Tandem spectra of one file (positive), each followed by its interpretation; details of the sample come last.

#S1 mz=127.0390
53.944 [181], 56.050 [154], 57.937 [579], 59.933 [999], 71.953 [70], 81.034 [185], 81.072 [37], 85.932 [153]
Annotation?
Losses from the precursor: CH2O2 to 81.034. Tentative composition C6H7O3+. This spectrum alone may not be enough to confirm it. Some main peaks are unassigned, so the spectrum may be mixed. tR 31.3 min.

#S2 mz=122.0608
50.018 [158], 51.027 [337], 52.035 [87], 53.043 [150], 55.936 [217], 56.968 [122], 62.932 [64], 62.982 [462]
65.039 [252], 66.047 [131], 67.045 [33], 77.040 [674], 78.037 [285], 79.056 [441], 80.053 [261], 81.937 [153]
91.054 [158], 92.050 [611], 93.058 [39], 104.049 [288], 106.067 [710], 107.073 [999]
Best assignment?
Losses from the precursor: CH2O to 92.050, HNCO to 79.056, CH3NO to 77.040. Fragments with one fitting formula: 104.049 C7H6N+, 92.050 C6H6N+, 91.054 C7H7+, 65.039 C5H5+. tR 31.1 min.

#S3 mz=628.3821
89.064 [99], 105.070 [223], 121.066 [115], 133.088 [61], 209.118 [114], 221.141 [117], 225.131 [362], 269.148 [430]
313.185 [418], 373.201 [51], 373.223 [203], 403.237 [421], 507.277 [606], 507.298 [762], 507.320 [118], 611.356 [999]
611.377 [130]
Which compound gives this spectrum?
Losses from the precursor: NH3 to 611.356. Fragments with one fitting formula: 121.066 C8H9O+, 105.070 C8H9+. tR 31.0 min.

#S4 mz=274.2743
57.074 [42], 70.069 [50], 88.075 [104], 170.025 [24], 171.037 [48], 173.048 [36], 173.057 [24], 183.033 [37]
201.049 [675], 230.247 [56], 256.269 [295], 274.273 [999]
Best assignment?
Tentative composition C16H36NO2+. This spectrum alone may not be enough to confirm it. tR 31.3 min.

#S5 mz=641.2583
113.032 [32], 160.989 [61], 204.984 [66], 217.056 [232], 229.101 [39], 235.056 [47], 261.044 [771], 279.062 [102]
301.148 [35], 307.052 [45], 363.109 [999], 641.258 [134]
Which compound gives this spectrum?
Tentative formulas, best first: C29H46NaO12S+ (score 0.11, explains 96%). tR 30.9 min.

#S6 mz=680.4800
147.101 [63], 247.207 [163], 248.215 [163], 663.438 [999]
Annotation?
Tentative formulas, best first: C42H67NO4P+ (score 0.13, explains 93%). tR 31.0 min.

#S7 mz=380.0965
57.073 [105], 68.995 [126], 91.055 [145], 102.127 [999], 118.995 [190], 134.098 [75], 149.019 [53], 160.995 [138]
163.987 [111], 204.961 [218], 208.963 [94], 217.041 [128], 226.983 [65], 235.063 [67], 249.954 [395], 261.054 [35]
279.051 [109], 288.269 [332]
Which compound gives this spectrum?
Fragments with one fitting formula: 102.127 C6H16N+, 91.055 C7H7+. tR 30.9 min.

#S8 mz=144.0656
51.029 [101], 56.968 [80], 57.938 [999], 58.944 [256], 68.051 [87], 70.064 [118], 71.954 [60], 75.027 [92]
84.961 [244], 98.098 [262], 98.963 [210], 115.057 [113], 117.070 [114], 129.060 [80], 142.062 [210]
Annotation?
Losses from the precursor: C2H2O3 to 70.064. Fragments with one fitting formula: 70.064 C4H8N+, 68.051 C4H6N+. tR 31.2 min.

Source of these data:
Source given for the study: vinegar
Acquired on: Agilent 5977B,  TripleTOF5600
Sample metadata: material: commercial vinegar
Dataset: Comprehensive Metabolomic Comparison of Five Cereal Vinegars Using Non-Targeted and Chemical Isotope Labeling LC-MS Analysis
Tags: GC-MS, LC-MS
Repository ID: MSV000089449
